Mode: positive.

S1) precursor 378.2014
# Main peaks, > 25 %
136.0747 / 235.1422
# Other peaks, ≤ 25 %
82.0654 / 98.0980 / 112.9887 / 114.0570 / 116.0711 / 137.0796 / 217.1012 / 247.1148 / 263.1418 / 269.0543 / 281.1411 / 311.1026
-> [M+H]+ of C19H27N3O5; probably Tyr-Val-Pro, CC(C)C(NC(=O)C(N)Cc1ccc(O)cc1)C(=O)N1CCCC1C(=O)O or a near isomer. RT 123 s.
Peaks: 82.0654 C5H8N+; 98.0980 C6H12N+; 116.0711 C5H10NO2+; 136.0747 C8H10NO+; 217.1012 C17H13+; 235.1422 C13H19N2O2+
Structure candidates for C19H27N3O5 [M+H]+, most likely first: Tyr-Val-Pro, CC(C)C(NC(=O)C(N)Cc1ccc(O)cc1)C(=O)N1CCCC1C(=O)O: 75%; not listed: 25%

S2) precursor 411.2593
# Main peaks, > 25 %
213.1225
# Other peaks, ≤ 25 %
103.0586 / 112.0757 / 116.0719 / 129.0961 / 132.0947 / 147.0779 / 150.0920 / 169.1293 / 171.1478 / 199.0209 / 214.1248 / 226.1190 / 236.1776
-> [M+H]+ of C20H34N4O5; probably CC(C)C(N)C(=O)NC(C(=O)N1CCCC1C(=O)N1CCCC1C(=O)O)C(C)C or a near isomer. RT 125 s.
Peaks: 112.0757 C6H10NO+; 116.0719 C5H10NO2+; 150.0920 C9H12NO+; 171.1478 C9H19N2O+; 213.1225 C10H17N2O3+; 236.1776 C13H22N3O+
Structure candidates for C20H34N4O5 [M+H]+, most likely first: CC(C)C(N)C(=O)NC(C(=O)N1CCCC1C(=O)N1CCCC1C(=O)O)C(C)C: 75%; not listed: 25%

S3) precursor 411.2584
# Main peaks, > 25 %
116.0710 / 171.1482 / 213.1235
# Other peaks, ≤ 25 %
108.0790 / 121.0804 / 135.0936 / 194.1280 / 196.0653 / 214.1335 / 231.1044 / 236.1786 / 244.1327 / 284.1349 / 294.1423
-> [M+H]+ of C20H34N4O5; probably CC(C)C(N)C(=O)NC(C(=O)N1CCCC1C(=O)N1CCCC1C(=O)O)C(C)C or a near isomer. RT 127 s.
Peaks: 108.0790 C7H10N+; 116.0710 C5H10NO2+; 171.1482 C9H19N2O+; 194.1280 C10H16N3O+; 213.1235 C10H17N2O3+; 214.1335 C13H16N3+; 294.1423 C14H20N3O4+
Structure candidates for C20H34N4O5 [M+H]+, most likely first: CC(C)C(N)C(=O)NC(C(=O)N1CCCC1C(=O)N1CCCC1C(=O)O)C(C)C: 72%; not listed: 28%

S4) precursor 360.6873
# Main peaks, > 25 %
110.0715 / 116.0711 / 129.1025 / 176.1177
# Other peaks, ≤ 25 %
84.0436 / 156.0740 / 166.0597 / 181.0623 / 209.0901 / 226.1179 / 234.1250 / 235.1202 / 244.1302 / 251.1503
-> By mass alone: 116.0711 C5H10NO2+. Formula: undetermined. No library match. RT 132 s.

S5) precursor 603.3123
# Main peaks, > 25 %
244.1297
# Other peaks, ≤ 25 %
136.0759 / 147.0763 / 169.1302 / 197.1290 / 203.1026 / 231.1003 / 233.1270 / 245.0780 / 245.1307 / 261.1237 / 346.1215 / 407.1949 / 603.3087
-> [M+H]+ of C29H42N6O8; a weak lead is CC(C)C(N)C(=O)N1CCCC1C(=O)NC(Cc1ccc(O)cc1)C(=O)N1CCCC1C(=O)NC(CCC(N)=O)C(=O)O or something close to it. Likely class: Polypeptides. This scan alone may not settle the call. RT 151 s.
Peaks: 136.0759 C8H10NO+; 147.0763 C5H11N2O3+; 197.1290 C10H17N2O2+; 233.1270 C13H17N2O2+; 346.1215 C13H20N3O8+; 603.3087 precursor
Structure candidates for C29H42N6O8 [M+H]+, most likely first: CC(C)C(N)C(=O)N1CCCC1C(=O)NC(Cc1ccc(O)cc1)C(=O)N1CCCC1C(=O)NC(CCC(N)=O)C(=O)O: 69%; not listed: 31%

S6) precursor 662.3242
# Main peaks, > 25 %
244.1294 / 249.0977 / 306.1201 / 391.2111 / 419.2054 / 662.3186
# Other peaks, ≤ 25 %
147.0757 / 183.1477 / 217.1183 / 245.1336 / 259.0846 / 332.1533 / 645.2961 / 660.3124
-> C29H44N9O9+; most likely C29H43N9O9 as [M+H]+. No structure assigned. Likely class: Polypeptides. This scan alone may not settle the call. RT 153 s.
Peaks: 147.0757 C5H11N2O3+; 183.1477 C10H19N2O+; 645.2961 C29H41N8O9+
Structure candidates for C29H43N9O9 [M+H]+, most likely first: CC(C)CC(NC(=O)CNC(=O)C(Cc1cnc[nH]1)NC(=O)C1CCC(=O)N1)C(=O)N1CCCC1C(=O)NC(CCC(N)=O)C(=O)O (in silico): 11%; CCC(C)C(NC(=O)CNC(=O)C(Cc1cnc[nH]1)NC(=O)C1CCC(=O)N1)C(=O)N1CCCC1C(=O)NC(CCC(N)=O)C(=O)O (in silico): 8%; not listed: 81%

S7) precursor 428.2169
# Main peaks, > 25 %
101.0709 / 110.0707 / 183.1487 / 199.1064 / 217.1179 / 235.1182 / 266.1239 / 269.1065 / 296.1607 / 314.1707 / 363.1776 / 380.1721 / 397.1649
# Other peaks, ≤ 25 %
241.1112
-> By mass alone: 101.0709 C4H9N2O+. Candidate ion formulas, none certain: C23H30N3O5+ (90% of fragment height). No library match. RT 155 s.

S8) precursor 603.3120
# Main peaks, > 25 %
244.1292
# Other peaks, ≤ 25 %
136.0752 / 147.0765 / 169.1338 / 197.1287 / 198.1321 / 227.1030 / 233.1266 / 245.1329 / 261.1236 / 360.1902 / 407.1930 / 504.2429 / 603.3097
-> [M+H]+ of C29H42N6O8; probably CC(C)C(N)C(=O)N1CCCC1C(=O)NC(Cc1ccc(O)cc1)C(=O)N1CCCC1C(=O)NC(CCC(N)=O)C(=O)O or a near isomer. RT 155 s.
Peaks: 136.0752 C8H10NO+; 147.0765 C5H11N2O3+; 169.1338 C9H17N2O+; 197.1287 C10H17N2O2+; 244.1292 C10H18N3O4+; 603.3097 precursor
Structure candidates for C29H42N6O8 [M+H]+, most likely first: CC(C)C(N)C(=O)N1CCCC1C(=O)NC(Cc1ccc(O)cc1)C(=O)N1CCCC1C(=O)NC(CCC(N)=O)C(=O)O: 78%; not listed: 22%

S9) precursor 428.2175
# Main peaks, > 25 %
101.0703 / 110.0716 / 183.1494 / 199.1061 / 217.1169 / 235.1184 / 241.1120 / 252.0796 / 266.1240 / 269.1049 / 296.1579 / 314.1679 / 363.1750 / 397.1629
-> By mass alone: 101.0703 C4H9N2O+. Candidate ion formulas, none certain: C23H30N3O5+ (93% of fragment height). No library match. RT 156 s.

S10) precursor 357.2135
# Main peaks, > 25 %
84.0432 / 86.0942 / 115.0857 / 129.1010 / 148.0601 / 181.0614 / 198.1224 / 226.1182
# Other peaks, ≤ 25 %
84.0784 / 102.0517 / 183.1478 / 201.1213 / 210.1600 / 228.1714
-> Tentative composition C16H29N4O5+. RT 160 s.
Peaks: 84.0432 C4H6NO+; 115.0857 C5H11N2O+; 129.1010 C6H13N2O+; 148.0601 C5H10NO4+; 181.0614 C8H9N2O3+; 183.1478 C10H19N2O+; 198.1224 C9H16N3O2+; 201.1213 C9H17N2O3+; 210.1600 C11H20N3O+; 226.1182 C10H16N3O3+; 228.1714 C11H22N3O2+

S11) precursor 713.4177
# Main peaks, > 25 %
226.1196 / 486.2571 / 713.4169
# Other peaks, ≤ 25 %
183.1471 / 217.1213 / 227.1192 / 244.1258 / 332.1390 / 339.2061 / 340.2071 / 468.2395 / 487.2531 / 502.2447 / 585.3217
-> C32H57N8O10+; most likely C32H56N8O10 as [M+H]+. No structure assigned. Likely class: Carboxylic acids and derivatives. This scan alone may not settle the call. RT 161 s.
Peaks: 486.2571 C21H36N5O8+; 502.2447 C21H36N5O9+; 713.4169 precursor

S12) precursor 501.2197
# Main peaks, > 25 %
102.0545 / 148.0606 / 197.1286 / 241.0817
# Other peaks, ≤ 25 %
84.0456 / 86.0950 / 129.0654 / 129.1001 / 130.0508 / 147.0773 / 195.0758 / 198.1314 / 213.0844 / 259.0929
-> C21H33N4O10+; most likely C21H32N4O10 as [M+H]+. No structure assigned. RT 161 s.
Peaks: 84.0456 C4H6NO+; 86.0950 C5H12N+; 102.0545 C4H8NO2+; 129.0654 C5H9N2O2+; 129.1001 C6H13N2O+; 130.0508 C5H8NO3+; 147.0773 C5H11N2O3+; 148.0606 C5H10NO4+; 195.0758 C9H11N2O3+; 197.1286 C10H17N2O2+; 241.0817 C10H13N2O5+
Structure candidates for C21H32N4O10 [M+H]+, most likely first: CC(C)CC(NC(=O)C1CCC(=O)N1)C(=O)NC(CCC(=O)O)C(=O)NC(CCC(=O)O)C(=O)O (in silico): 8%; CCC(C)C(NC(=O)C1CCC(=O)N1)C(=O)NC(CCC(=O)O)C(=O)NC(CCC(=O)O)C(=O)O (in silico): 7%; not listed: 85%

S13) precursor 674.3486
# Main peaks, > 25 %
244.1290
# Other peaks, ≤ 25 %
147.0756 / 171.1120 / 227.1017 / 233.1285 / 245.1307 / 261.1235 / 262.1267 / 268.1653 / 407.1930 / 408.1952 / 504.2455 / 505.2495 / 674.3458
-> [M+H]+ of C32H47N7O9; a weak lead is CC(N)C(=O)NC(C(=O)N1CCCC1C(=O)NC(Cc1ccc(O)cc1)C(=O)N1CCCC1C(=O)NC(CCC(N)=O)C(=O)O)C(C)C or something close to it. RT 162 s.
Peaks: 147.0756 C5H11N2O3+; 233.1285 C13H17N2O2+; 261.1235 C14H17N2O3+; 268.1653 C13H22N3O3+; 674.3458 precursor
Structure candidates for C32H47N7O9 [M+H]+, most likely first: CC(N)C(=O)NC(C(=O)N1CCCC1C(=O)NC(Cc1ccc(O)cc1)C(=O)N1CCCC1C(=O)NC(CCC(N)=O)C(=O)O)C(C)C: 51%; not listed: 49%

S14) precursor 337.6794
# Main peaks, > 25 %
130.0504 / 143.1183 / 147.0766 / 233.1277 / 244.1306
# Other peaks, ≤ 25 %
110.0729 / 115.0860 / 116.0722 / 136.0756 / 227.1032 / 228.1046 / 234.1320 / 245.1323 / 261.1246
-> By mass alone: 116.0722 C5H10NO2+, 115.0860 C5H11N2O+. Formula: undetermined. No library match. RT 162 s.

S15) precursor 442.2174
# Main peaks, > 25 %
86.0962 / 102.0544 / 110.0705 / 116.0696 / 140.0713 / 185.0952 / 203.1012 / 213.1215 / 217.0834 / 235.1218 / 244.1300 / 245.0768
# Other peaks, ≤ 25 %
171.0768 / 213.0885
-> By mass alone: 116.0696 C5H10NO2+, 102.0544 C4H8NO2+, 86.0962 C5H12N+. Commonly read as 86.0962 (leucine or isoleucine immonium), though other structures fit. Formula: undetermined. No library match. RT 163 s.

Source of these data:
MS platform: maXis
Sample: setting: bioreactor; time: 0 h; treatment: Phenalanocholic acid
Study: Bile Acid Bioreactor Samples
Repository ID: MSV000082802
